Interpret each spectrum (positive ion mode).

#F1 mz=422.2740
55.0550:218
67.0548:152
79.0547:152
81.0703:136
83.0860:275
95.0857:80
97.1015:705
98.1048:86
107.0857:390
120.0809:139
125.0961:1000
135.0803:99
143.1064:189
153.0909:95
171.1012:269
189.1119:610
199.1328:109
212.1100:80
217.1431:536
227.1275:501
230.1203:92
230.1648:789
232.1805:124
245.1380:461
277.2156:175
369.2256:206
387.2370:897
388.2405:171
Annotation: Likely formula C20H36O8 ([M+NH4]+, ion C20H40NO8+). This scan alone may not settle the call. Retention 3.9 min.
Assigned peaks: 55.0550 C4H7+; 67.0548 C5H7+; 79.0547 C6H7+; 81.0703 C6H9+; 83.0860 C6H11+; 95.0857 C7H11+; 97.1015 C7H13+; 107.0857 C8H11+; 125.0961 C8H13O+; 135.0803 C9H11O+; 143.1064 C8H15O2+; 153.0909 C9H13O2+; 171.1012 C9H15O3+; 189.1119 C9H17O4+; 199.1328 C11H19O3+; 217.1431 C11H21O4+; 227.1275 C12H19O4+; 245.1380 C12H21O5+; 277.2156 C18H29O2+; 387.2370 C20H35O7+ (loss of H2O + NH3)

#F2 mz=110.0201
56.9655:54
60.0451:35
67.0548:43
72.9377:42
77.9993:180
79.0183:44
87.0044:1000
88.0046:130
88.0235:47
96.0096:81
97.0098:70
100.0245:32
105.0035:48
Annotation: Probably not a sample metabolite as such: magnesium adduct ion, MgC2H4N3O+. This scan alone may not settle the call. Retention 3.9 min.

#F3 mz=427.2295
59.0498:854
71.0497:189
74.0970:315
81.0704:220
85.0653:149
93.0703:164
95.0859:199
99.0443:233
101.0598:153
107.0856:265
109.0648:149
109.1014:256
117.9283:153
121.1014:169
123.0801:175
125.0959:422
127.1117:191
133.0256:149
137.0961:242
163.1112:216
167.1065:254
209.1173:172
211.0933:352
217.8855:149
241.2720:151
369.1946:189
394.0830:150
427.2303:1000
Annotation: Likely formula C20H36O8 ([M+Na]+, ion C20H36NaO8+). This scan alone may not settle the call. Retention 3.9 min.
Assigned peaks: 59.0498 C3H7O+; 71.0497 C4H7O+; 81.0704 C6H9+; 85.0653 C5H9O+; 93.0703 C7H9+; 95.0859 C7H11+; 99.0443 C5H7O2+; 101.0598 C5H9O2+; 107.0856 C8H11+; 109.0648 C7H9O+; 109.1014 C8H13+; 121.1014 C9H13+; 123.0801 C8H11O+; 125.0959 C8H13O+; 127.1117 C8H15O+; 133.0256 C6H6NaO2+; 137.0961 C9H13O+; 163.1112 C11H15O+; 167.1065 C10H15O2+; 209.1173 C12H17O3+; 211.0933 C9H16NaO4+; 427.2303 C20H36NaO8+ (precursor)

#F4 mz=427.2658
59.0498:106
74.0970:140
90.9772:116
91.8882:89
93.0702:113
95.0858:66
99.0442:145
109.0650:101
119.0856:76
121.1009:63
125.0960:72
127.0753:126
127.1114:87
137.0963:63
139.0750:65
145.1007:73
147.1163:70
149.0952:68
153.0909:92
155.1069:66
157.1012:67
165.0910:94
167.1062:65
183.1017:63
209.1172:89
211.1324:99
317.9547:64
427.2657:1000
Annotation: Likely formula C21H40O7 ([M+Na]+, ion C21H40NaO7+). Another ion of the same compound would help confirm this. Retention 3.9 min.
Assigned peaks: 59.0498 C3H7O+; 93.0702 C7H9+; 95.0858 C7H11+; 99.0442 C5H7O2+; 109.0650 C7H9O+; 119.0856 C9H11+; 121.1009 C9H13+; 125.0960 C8H13O+; 127.0753 C7H11O2+; 127.1114 C8H15O+; 137.0963 C9H13O+; 139.0750 C8H11O2+; 145.1007 C11H13+; 147.1163 C11H15+; 153.0909 C9H13O2+; 155.1069 C9H15O2+; 157.1012 C12H13+; 165.0910 C10H13O2+; 167.1062 C10H15O2+; 183.1017 C10H15O3+; 209.1172 C12H17O3+; 211.1324 C12H19O3+; 427.2657 C21H40NaO7+ (precursor)

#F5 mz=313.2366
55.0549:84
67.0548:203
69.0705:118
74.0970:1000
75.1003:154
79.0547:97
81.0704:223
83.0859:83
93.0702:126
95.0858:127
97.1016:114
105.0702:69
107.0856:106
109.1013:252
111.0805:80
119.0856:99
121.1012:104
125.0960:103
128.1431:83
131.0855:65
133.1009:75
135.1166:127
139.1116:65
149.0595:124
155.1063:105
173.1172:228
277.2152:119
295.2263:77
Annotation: Likely formula C18H32O4 ([M+H]+, ion C18H33O4+). Retention 3.9 min.
Assigned peaks: 55.0549 C4H7+; 67.0548 C5H7+; 69.0705 C5H9+; 79.0547 C6H7+; 81.0704 C6H9+; 83.0859 C6H11+; 93.0702 C7H9+; 95.0858 C7H11+; 97.1016 C7H13+; 105.0702 C8H9+; 107.0856 C8H11+; 109.1013 C8H13+; 111.0805 C7H11O+; 119.0856 C9H11+; 121.1012 C9H13+; 125.0960 C8H13O+; 131.0855 C10H11+; 133.1009 C10H13+; 135.1166 C10H15+; 139.1116 C9H15O+; 149.0595 C9H9O2+; 155.1063 C9H15O2+; 173.1172 C9H17O3+; 295.2263 C18H31O3+ (loss of H2O)

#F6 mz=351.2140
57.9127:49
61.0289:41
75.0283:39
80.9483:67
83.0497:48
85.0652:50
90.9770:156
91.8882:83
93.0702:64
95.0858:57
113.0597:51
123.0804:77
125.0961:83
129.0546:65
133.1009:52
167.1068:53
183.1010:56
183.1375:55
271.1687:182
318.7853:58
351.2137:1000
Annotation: Likely formula C18H32O5 ([M+Na]+, ion C18H32NaO5+). Another ion of the same compound would help confirm this. Retention 3.9 min.
Assigned peaks: 61.0289 C2H5O2+; 83.0497 C5H7O+; 85.0652 C5H9O+; 93.0702 C7H9+; 95.0858 C7H11+; 113.0597 C6H9O2+; 123.0804 C8H11O+; 125.0961 C8H13O+; 129.0546 C6H9O3+; 133.1009 C10H13+; 167.1068 C10H15O2+; 183.1010 C10H15O3+; 183.1375 C11H19O2+; 351.2137 C18H32NaO5+ (precursor)

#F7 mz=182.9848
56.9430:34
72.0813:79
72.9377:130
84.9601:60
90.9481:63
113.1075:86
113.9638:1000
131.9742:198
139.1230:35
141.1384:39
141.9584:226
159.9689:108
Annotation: Likely inorganic or metal-containing ion. Retention 3.9 min.

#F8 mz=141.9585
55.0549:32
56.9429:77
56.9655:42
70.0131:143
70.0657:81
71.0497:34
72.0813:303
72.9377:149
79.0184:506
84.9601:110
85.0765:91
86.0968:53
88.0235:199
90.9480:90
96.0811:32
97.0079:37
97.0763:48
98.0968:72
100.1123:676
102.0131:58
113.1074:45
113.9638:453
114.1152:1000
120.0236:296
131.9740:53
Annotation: Probably not a sample metabolite as such: iron adduct ion, FeC3H4NO2+. This scan alone may not settle the call. Retention 3.9 min.

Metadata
Sample origin: Homo sapiens
Instrument: Q Exactive
Study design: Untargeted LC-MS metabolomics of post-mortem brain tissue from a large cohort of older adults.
Material: brain tissue
Study: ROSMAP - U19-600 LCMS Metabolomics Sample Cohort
Tags: brain
MassIVE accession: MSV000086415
